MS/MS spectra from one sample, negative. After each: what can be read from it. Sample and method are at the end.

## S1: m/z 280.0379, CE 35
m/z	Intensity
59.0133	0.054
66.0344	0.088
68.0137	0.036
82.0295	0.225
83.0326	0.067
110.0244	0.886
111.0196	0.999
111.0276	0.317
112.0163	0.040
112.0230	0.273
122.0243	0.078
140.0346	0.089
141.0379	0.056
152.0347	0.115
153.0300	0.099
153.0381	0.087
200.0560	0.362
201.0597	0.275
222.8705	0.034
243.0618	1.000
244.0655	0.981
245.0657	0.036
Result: Unassigned. The spectrum may be mixed. RT = 2.6 min

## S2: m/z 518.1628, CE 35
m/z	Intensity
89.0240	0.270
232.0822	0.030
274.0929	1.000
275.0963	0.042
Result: Candidate ion formulas, none certain: C20H28N3O13- 0.56. Top candidate: [M-H]- of C20H29N3O13. Assuming C20H28N3O13-: fragments: 274.0929 C11H16NO7-, 89.0240 C3H5O3-. RT = 2.7 min

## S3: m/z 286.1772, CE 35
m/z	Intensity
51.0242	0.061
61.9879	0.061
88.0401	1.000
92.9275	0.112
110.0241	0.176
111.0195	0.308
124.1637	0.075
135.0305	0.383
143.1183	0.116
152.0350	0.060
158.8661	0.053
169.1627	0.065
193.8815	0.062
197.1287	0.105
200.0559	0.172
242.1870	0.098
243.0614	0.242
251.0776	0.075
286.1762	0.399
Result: Tentatively Val-Val-Ala, CC(NC(=O)C(NC(=O)C(N)C(C)C)C(C)C)C(=O)O or a related isomer (C13H25N3O4, [M-H]-). RT = 2.7 min.
Possible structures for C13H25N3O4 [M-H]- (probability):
- Val-Val-Ala, CC(NC(=O)C(NC(=O)C(N)C(C)C)C(C)C)C(=O)O 35%
- other 65%
Annotated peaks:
- 286.1762: C13H24N3O4- precursor
- 242.1870: C12H24N3O2- (loss of CO2)
- 197.1287: C10H17N2O2- (loss of C3H7NO2)
- 152.0350: C7H6NO3-
- 143.1183: C7H15N2O-
- 111.0195: C4H3N2O2-
- 110.0241: C5H4NO2-
- 88.0401: C3H6NO2-
- 51.0242: C4H3-

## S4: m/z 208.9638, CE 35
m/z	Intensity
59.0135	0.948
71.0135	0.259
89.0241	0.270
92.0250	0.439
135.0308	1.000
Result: Unknown. RT = 2.7 min

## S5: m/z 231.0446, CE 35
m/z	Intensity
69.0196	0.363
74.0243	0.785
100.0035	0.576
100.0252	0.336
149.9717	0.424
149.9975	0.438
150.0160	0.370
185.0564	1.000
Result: C8H11N2O4S-; most likely C8H12N2O4S as [M-H]-. No structure assigned. A better scan would help confirm this. RT = 2.7 min.
Annotated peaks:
- 185.0564: C7H9N2O4- (loss of CH2S)
- 100.0035: C3H2NO3-
- 74.0243: C2H4NO2-

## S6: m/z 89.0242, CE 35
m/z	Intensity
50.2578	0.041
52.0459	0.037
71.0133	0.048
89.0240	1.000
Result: Ion formula C3H5O3-; adduct and structure open. A better scan would help confirm this. RT = 2.7 min

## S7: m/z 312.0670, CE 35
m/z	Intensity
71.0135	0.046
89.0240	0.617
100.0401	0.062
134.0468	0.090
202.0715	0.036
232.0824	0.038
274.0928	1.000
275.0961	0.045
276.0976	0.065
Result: C11H17ClNO7-; most likely C11H17NO7 as [M+Cl]-. No structure assigned. The selected precursor is its M+2 isotope peak. RT = 2.7 min

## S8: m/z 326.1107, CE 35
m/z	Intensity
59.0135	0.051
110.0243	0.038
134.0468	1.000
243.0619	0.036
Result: Likely Adenosine, Nc1ncnc2c1ncn2C1OC(CO)C(O)C1O (C10H13N5O4, [M+CH3COO]-). RT = 2.7 min.
Possible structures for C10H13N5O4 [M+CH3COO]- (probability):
- Adenosine, Nc1ncnc2c1ncn2C1OC(CO)C(O)C1O 71%
- other 29%
Annotated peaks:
- 134.0468: C5H4N5- deprotonated adenine
- 59.0135: C2H3O2-

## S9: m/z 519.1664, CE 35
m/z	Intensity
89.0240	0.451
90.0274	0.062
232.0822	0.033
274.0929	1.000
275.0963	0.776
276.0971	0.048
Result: No annotation. RT = 2.7 min

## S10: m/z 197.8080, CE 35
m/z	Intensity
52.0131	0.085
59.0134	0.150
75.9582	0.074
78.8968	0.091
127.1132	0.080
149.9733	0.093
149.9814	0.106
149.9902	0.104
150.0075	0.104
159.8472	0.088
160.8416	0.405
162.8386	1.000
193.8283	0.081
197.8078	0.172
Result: Reads as inorganic or metal-containing ion. RT = 2.7 min

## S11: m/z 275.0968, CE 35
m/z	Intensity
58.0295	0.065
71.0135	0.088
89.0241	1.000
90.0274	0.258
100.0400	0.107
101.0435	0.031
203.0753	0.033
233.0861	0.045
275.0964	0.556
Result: C11H16NO7-; most likely C11H17NO7 as [M-H]-. No structure assigned. The selected precursor is its M+1 isotope peak. RT = 2.7 min

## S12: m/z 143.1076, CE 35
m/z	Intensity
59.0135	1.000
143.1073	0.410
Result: C8H15O2-; most likely C8H16O2 as [M-H]-. No structure assigned. A better scan would help confirm this. RT = 2.7 min.
Possible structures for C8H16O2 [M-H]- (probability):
- Hexyl acetate, CCCCCCOC(C)=O 22%
- other 78%
Annotated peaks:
- 143.1073: C8H15O2- precursor
- 59.0135: C2H3O2- (loss of C6H12)

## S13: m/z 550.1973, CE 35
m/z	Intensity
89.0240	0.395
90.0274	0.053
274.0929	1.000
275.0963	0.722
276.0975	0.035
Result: Ion formula probably C22H33N2O14-. The selected precursor is its M+1 isotope peak. RT = 2.7 min

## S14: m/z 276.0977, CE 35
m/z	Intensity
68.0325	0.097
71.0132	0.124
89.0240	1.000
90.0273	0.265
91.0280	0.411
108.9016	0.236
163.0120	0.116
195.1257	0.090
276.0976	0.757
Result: Unassigned. RT = 2.8 min

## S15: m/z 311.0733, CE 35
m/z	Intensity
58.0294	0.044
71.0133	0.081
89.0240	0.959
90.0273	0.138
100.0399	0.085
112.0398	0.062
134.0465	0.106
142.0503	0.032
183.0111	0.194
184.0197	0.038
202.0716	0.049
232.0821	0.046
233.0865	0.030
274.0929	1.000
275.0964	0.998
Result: C11H17ClNO7-; most likely C11H17NO7 as [M+Cl]-. No structure assigned. The selected precursor is its M+1 isotope peak. RT = 2.8 min

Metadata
Source: Vibrio cholerae
MS platform: Thermo Fusion Orbitrap
Material: bacterial cells
Strain: N16961 background
Method: hilic neg
Sample: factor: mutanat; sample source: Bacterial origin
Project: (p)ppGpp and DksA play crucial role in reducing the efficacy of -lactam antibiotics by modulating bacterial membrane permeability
